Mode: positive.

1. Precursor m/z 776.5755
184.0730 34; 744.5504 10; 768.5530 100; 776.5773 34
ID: Ion formula probably C42H83NO9P+. This scan alone may not settle the call. Some main peaks are unassigned, so the spectrum may be mixed. Observed at 363 s.

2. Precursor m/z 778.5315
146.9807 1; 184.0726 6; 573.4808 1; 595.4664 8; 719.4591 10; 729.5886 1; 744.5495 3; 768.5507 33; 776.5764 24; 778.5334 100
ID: Ion formula probably C44H77NO8P+. This scan alone may not settle the call. Observed at 363 s.

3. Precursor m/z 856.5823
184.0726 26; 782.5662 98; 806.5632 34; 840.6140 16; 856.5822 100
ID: Ion formula probably C50H83NO8P+. This scan alone may not settle the call. Observed at 364 s.

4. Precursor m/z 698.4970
119.0848 33 [C9H11+]; 547.3961 4 [C33H55O6+ (C9H13NO lost)]; 681.4678 100 [C42H65O7+ (NH3 lost)]; 698.4957 43 [precursor]
ID: Ion formula probably C42H68NO7+. Observed at 373 s.
Chance of each structure for C42H64O7 [M+NH4]+: CCCCCCCCCCCCCCCCCC(=O)OCC(O)C1OC(c2ccc(C)c(C)c2)OC2COC(c3ccc(C)c(C)c3)OC21 (14%) | other (86%)

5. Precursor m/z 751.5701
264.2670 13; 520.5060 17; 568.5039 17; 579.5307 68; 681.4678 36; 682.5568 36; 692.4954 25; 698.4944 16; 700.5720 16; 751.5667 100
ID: Ion formula C41H81N2NaO6P+; adduct and structure open. Observed at 375 s.

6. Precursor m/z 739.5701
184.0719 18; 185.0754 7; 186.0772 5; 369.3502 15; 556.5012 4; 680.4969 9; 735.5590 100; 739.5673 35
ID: Ion formula probably C40H81N2NaO6P+. Some main peaks are unassigned, so the spectrum may be mixed. Observed at 376 s.

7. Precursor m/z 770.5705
184.0726 20 [C5H15NO4P+]; 556.5047 1; 579.5329 6 [C37H71O4+ (C6H10NO4P lost)]; 580.5357 8; 581.5396 40; 680.4952 2; 735.5613 10; 739.5686 8; 753.5519 4; 770.5676 100 [precursor]
ID: Ion C43H81NO8P+, likely [M+H]+ of C43H80NO8P; structure open. This scan alone may not settle the call. Observed at 376 s.

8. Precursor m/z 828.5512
184.0728 14; 185.0757 3; 623.4993 1; 645.4827 13; 769.4750 14 [C43H71NaO8P+ (C3H9N lost)]; 807.5701 30; 828.5485 100 [precursor]
ID: Ion formula probably C46H80NNaO8P+. Observed at 377 s.

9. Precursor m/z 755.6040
184.0727 100 [C5H15NO4P+]; 717.5869 67 [C40H82N2O6P+ (C3H2 lost)]; 755.6018 32 [precursor]
ID: Probably SM 38:3;O2, C43H83N2O6P, as [M+H]+. Observed at 380 s.

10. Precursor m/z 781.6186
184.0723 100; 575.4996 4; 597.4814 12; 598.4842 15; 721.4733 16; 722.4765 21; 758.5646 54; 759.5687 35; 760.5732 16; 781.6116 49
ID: A weak lead: SM 40:4;O2, C45H85N2O6P, [M+H]+. Observed at 383 s.

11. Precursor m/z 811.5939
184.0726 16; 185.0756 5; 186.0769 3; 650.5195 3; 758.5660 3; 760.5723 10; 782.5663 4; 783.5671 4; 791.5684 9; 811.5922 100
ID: Ion formula probably C45H84N2O8P+. Observed at 389 s.

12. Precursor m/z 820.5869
184.0730 44 [C5H15NO4P+]; 808.5823 48; 820.5845 100 [precursor]
ID: Ion C47H83NO8P+, likely [M+H]+ of C47H82NO8P; structure open. Observed at 392 s.

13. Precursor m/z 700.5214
266.2836 2; 279.2679 2; 337.2731 64 [C21H37O3+]; 364.2599 28 [C18H39NO4P+]; 460.2804 3 [C23H43NO6P+]; 559.5064 15 [C37H67O3+ (C2H8NO4P lost)]; 682.5132 2; 700.5242 100 [precursor]
ID: A weak lead: PE O-34:3, C39H74NO7P, [M+H]+. Observed at 411 s.

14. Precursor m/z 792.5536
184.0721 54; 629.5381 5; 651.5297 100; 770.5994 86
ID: Ion formula C45H79NO8P+; adduct and structure open. Observed at 420 s.

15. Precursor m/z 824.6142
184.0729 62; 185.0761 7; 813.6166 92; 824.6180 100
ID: Ion formula probably C47H87NO8P+. Observed at 442 s.

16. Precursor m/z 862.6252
184.0729 40 [C5H15NO4P+]; 836.6138 100 [C48H87NO8P+ (C2H2 lost)]; 862.6296 87 [precursor]
ID: Ion formula probably C50H89NO8P+. This scan alone may not settle the call. Observed at 443 s.

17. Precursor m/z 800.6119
184.0727 29 [C5H15NO4P+]; 785.6485 13; 800.6138 100 [precursor]
ID: Ion C45H87NO8P+, likely [M+H]+ of C45H86NO8P; structure open. Observed at 447 s.

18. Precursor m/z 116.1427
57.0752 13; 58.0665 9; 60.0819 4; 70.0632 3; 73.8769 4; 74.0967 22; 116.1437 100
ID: Ion formula probably C7H18N+. Observed at 461 s.

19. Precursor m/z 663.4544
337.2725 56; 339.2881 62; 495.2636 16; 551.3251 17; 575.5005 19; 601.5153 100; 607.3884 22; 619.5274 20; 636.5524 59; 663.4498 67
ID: Ion C42H64O4P+, likely [M+H]+ of C42H63O4P; structure open. Observed at 462 s.

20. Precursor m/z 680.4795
337.2728 5; 339.2876 5; 495.2637 16 [C30H40O4P+ (C12H27N lost)]; 551.3254 18 [C34H48O4P+ (C8H19N lost)]; 601.5152 13; 607.3879 25 [C38H56O4P+ (C4H11N lost)]; 619.5232 4; 636.5524 8; 663.4505 100 [C42H64O4P+ (NH3 lost)]; 680.4754 8 [precursor]
ID: Likely Tris(2,4-di-tert-butylphenyl)phosphate, CC(C)(C)c1ccc(OP(=O)(Oc2ccc(C(C)(C)C)cc2C(C)(C)C)Oc2ccc(C(C)(C)C)cc2C(C)(C)C)c(C(C)(C)C)c1 (C42H63O4P, [M+NH4]+). Observed at 462 s.
Chance of each structure for C42H63O4P [M+NH4]+: Tris(2,4-di-tert-butylphenyl)phosphate, CC(C)(C)c1ccc(OP(=O)(Oc2ccc(C(C)(C)C)cc2C(C)(C)C)Oc2ccc(C(C)(C)C)cc2C(C)(C)C)c(C(C)(C)C)c1 (72%) | tris(3,5-ditert-butylphenyl) phosphate, CC(C)(C)c1cc(OP(=O)(Oc2cc(C(C)(C)C)cc(C(C)(C)C)c2)Oc2cc(C(C)(C)C)cc(C(C)(C)C)c2)cc(C(C)(C)C)c1 (4%) | other (24%)

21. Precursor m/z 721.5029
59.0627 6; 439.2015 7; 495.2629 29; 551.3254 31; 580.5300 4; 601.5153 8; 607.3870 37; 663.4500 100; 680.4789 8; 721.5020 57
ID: Candidate ion formulas, none certain: C37H75N2O7P2+ 0.08. Observed at 462 s.

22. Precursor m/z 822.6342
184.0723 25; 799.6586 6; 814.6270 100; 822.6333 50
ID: Ion formula probably C48H89NO7P+. Some main peaks are unassigned, so the spectrum may be mixed. Observed at 463 s.

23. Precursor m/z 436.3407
149.0228 100 [C8H5O3+]; 167.0330 12 [C8H7O4+]; 209.0794 4 [C11H13O4+]; 279.1570 8 [C16H23O4+ (C10H23N lost)]; 391.2831 11 [C24H39O4+ (C2H7N lost)]
ID: Ion C26H46NO4+, likely [M+NH4]+ of C26H42O4; structure open. Likely class: Benzene and substituted derivatives. This scan alone may not settle the call. Observed at 472 s.

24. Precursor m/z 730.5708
149.0225 100 [C8H5O3+]; 167.0333 16 [C8H7O4+]; 191.0696 10 [C11H11O3+]; 209.0795 12 [C11H13O4+]; 279.1569 6 [C16H23O4+]; 339.2901 9 [C21H39O3+]; 391.2838 24 [C24H39O4+]; 392.2878 4; 436.3441 6; 730.5701 23 [precursor]
ID: Ion formula probably C41H81NO7P+. This scan alone may not settle the call. Observed at 472 s.

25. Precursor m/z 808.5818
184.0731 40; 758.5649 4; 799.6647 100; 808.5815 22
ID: Ion formula probably C44H84NNaO8P+. Some main peaks are unassigned, so the spectrum may be mixed. Observed at 473 s.

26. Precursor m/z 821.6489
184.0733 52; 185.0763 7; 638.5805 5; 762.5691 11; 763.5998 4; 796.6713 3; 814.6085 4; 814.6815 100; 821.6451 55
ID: Ion formula probably C46H91N2NaO6P+. Observed at 473 s.

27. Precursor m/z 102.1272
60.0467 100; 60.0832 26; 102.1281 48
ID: Ion formula probably C6H16N+. Some main peaks are unassigned, so the spectrum may be mixed. Observed at 474 s.

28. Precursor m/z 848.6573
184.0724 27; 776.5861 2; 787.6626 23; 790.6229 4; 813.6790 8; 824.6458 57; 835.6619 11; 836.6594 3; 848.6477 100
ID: Ion formula probably C50H91NO7P+. Observed at 476 s.

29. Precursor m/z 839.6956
184.0733 100 [C5H15NO4P+]; 795.6684 5 [C47H92N2O5P+ (C2H4O lost)]; 813.6799 93 [C47H94N2O6P+ (C2H2 lost)]; 839.6925 63 [precursor]
ID: Probably SM 44:3;O2, C49H95N2O6P, as [M+H]+. Observed at 484 s.

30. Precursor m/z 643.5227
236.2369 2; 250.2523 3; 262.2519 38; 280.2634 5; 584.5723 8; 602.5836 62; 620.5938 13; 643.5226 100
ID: Ion formula probably C39H72NaO5+. This scan alone may not settle the call. Some main peaks are unassigned, so the spectrum may be mixed. Observed at 490 s.

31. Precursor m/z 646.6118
250.2520 4; 262.2513 32 [C18H32N+]; 264.2664 6 [C18H34N+]; 280.2605 5; 602.5841 29 [C40H76NO2+ (C2H4O lost)]; 610.5880 5 [C42H76NO+ (2 H2O lost)]; 620.5961 8 [C40H78NO3+ (C2H2 lost)]; 628.5984 54 [C42H78NO2+ (H2O lost)]; 643.5222 100; 646.6075 15 [precursor]
ID: Ion formula C42H80NO3+; adduct and structure open. Observed at 491 s.

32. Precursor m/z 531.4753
107.0449 12; 149.0587 89 [C9H9O2+]; 163.1095 28; 307.1064 15; 363.1654 31; 419.3521 100 [C27H47O3+ (C8H16 lost)]; 475.2964 32; 475.3612 18; 475.3997 32; 475.4214 21
ID: Likely Irganox 1076, CCCCCCCCCCCCCCCCCCOC(=O)CCc1cc(C(C)(C)C)c(O)c(C(C)(C)C)c1 or a close isomer (C35H62O3, [M+H]+). Observed at 496 s.
Chance of each structure for C35H62O3 [M+H]+: Irganox 1076, CCCCCCCCCCCCCCCCCCOC(=O)CCc1cc(C(C)(C)C)c(O)c(C(C)(C)C)c1 (44%) | octadecyl 3-(2,3-ditert-butyl-4-hydroxyphenyl)propanoate, CCCCCCCCCCCCCCCCCCOC(=O)CCc1ccc(O)c(C(C)(C)C)c1C(C)(C)C (8%) | octadecyl 3-(2,6-ditert-butyl-4-hydroxyphenyl)propanoate, CCCCCCCCCCCCCCCCCCOC(=O)CCc1c(C(C)(C)C)cc(O)cc1C(C)(C)C (7%) | other (41%)

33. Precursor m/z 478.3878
88.1127 100 [C5H14N+]; 149.0230 17 [C8H5O3+]; 478.3867 25 [precursor]
ID: Ion formula probably C29H52NO4+. Likely class: Steroids and steroid derivatives. Observed at 502 s.

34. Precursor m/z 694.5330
149.0596 6 [C9H9O2+]; 419.3493 50; 475.4119 64; 531.4714 8; 548.4995 47 [C35H66NO3+ (C2H11O5P lost)]; 579.5316 100; 631.6193 4; 694.5358 19 [precursor]
ID: Ion formula C37H77NO8P+; adduct and structure open. This scan alone may not settle the call. Observed at 504 s.

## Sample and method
Species: Homo sapiens
Material: plasma
Study: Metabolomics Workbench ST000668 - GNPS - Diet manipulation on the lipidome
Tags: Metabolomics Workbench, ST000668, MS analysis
